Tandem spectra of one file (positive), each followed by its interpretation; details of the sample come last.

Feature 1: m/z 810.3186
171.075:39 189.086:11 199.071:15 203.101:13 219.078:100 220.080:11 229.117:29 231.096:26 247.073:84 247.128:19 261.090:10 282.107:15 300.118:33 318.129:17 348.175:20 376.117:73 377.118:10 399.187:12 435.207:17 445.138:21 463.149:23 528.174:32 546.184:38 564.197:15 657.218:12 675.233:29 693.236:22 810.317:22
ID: Tentative composition C31H52N7O16S+. (p = 0.66). Retention 170 s.
Peak assignments: 171.075 = C7H11N2O3+; 189.086 = C7H13N2O4+; 810.317 = C31H52N7O16S+ precursor
Candidates for C31H51N7O16S [M+H]+, with the chance of each: CSCCC(NC(=O)C(N)CC(=O)O)C(=O)NC(CCC(=O)O)C(=O)NC(CO)C(=O)NC(C(=O)NC(CCC(=O)O)C(=O)NC(C(=O)O)C(C)C)C(C)O (in silico) (12%); not listed (88%)

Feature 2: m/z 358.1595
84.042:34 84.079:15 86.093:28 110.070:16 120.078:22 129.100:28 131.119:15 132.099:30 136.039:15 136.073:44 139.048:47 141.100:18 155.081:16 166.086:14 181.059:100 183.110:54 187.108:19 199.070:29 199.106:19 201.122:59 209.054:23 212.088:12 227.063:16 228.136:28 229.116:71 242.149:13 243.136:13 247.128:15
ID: Tentative composition C15H24N3O7+. (p = 0.76). Retention 158 s.
Peak assignments: 110.070 = C5H8N3+; 129.100 = C6H13N2O+; 136.039 = C7H6NO2+; 139.048 = C6H7N2O2+; 155.081 = C7H11N2O2+; 166.086 = C9H12NO2+; 181.059 = C8H9N2O3+; 187.108 = C8H15N2O3+; 199.070 = C8H11N2O4+; 199.106 = C9H15N2O3+; 201.122 = C9H17N2O3+; 209.054 = C9H9N2O4+; 212.088 = C5H14N3O6+; 229.116 = C10H17N2O4+; 242.149 = C11H20N3O3+; 247.128 = C10H19N2O5+

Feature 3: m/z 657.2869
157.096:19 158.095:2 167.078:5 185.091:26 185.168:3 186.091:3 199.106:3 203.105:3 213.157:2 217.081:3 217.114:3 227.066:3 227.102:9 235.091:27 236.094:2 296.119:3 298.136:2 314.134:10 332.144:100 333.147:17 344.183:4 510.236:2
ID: Tentative composition C29H42N6NaO10+. This ion alone may not settle the call. (p = 0.71). Retention 168 s.
Peak assignments: 157.096 = C7H13N2O2+; 185.091 = C8H13N2O3+

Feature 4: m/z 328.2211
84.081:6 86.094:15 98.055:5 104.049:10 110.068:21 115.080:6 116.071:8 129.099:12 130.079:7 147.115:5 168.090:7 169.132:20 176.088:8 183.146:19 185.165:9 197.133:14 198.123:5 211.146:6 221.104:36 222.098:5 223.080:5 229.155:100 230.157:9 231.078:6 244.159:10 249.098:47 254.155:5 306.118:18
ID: The ion is C16H30N3O4+. This scan alone may not settle the call. Retention 161 s.

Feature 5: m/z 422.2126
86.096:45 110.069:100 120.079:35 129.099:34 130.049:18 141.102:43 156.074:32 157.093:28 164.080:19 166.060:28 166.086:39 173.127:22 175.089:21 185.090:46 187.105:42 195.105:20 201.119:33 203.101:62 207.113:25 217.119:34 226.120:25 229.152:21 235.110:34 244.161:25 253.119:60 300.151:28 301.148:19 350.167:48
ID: By mass alone: 130.049 C5H8NO3+, 86.096 C5H12N+. Commonly read as 86.096 (leucine or isoleucine immonium), though other structures fit. Retention 170 s.

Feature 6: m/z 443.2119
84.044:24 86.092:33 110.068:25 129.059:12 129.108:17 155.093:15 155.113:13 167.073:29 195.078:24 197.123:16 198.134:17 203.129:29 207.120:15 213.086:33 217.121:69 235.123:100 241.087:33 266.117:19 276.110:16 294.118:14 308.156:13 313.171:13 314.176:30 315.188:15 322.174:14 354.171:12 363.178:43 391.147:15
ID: C19H31N4O8+; most likely C19H32N4O9 as [M+H-H2O]+. No structure assigned. This scan alone may not settle the call. (p = 0.72). Retention 164 s.
Peak assignments: 84.044 = C4H6NO+; 155.093 = C6H11N4O+; 197.123 = C5H17N4O4+; 213.086 = C9H13N2O4+; 217.121 = C14H17O2+; 235.123 = C16H15N2+; 266.117 = C17H16NO2+; 294.118 = C11H20NO8+; 322.174 = C16H24N3O4+

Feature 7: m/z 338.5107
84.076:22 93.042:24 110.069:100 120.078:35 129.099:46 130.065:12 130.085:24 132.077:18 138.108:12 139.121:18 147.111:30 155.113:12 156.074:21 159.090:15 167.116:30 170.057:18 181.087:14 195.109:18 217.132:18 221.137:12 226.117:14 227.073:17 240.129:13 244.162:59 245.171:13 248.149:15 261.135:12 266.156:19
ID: By mass alone: 130.065 C9H8N+. Retention 164 s.

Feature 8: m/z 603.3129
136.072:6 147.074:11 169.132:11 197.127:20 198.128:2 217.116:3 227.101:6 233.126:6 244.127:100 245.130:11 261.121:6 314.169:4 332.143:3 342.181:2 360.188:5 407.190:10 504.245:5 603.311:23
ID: [M+H]+ of C29H42N6O8; probably CC(C)C(N)C(=O)N1CCCC1C(=O)NC(Cc1ccc(O)cc1)C(=O)N1CCCC1C(=O)NC(CCC(N)=O)C(=O)O or a near isomer. Likely class: Polypeptides. (p = 0.80). Retention 165 s.
Peak assignments: 169.132 = C9H17N2O+; 197.127 = C10H17N2O2+; 244.127 = C10H18N3O4+; 261.121 = C14H17N2O3+; 314.169 = C14H24N3O5+; 504.245 = C24H34N5O7+; 603.311 = C29H43N6O8+ precursor
Candidates for C29H42N6O8 [M+H]+, with the chance of each: CC(C)C(N)C(=O)N1CCCC1C(=O)NC(Cc1ccc(O)cc1)C(=O)N1CCCC1C(=O)NC(CCC(N)=O)C(=O)O (80%); not listed (20%)

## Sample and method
Organism or sample type: Staphylococcus aureus
MS platform: impact
Method: positive polarity, MS2
Strain: LAC
Medium: CA-MHB
Time: 2.5 h
Title: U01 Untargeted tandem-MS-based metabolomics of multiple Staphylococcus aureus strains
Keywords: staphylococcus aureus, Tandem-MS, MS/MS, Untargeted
